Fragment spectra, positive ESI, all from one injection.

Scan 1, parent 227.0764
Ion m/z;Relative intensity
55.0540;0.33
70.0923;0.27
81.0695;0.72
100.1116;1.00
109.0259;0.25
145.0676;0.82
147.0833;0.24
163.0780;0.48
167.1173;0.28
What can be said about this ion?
Not annotated. It comes off at 336 s. CE 35.

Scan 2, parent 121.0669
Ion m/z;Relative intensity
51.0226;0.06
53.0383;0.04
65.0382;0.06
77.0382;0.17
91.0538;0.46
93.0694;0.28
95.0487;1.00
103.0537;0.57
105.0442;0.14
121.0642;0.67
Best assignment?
Unknown. It comes off at 325 s. CE 35.

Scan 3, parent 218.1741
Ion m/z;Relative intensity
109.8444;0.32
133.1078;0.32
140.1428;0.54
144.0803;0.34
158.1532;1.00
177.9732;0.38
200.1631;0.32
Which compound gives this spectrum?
C11H24NO3+; most likely C11H23NO3 as [M+H]+. No structure assigned. A better scan would help confirm this. (p = 0.92). It comes off at 327 s. CE 35.
Assigned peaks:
200.1631 = C11H22NO2+
158.1532 = C9H20NO+
140.1428 = C9H18N+

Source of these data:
Organism or sample type: Homo sapiens
Mass spectrometer: Obitrap ID-X Tribrid
Sample: decomposition stage: Skeletonised; time: 872 days post-mortem; clinical group: deceased body donor; method: HILIC, positive ESI, metabolomics; material: tibial bone
Study: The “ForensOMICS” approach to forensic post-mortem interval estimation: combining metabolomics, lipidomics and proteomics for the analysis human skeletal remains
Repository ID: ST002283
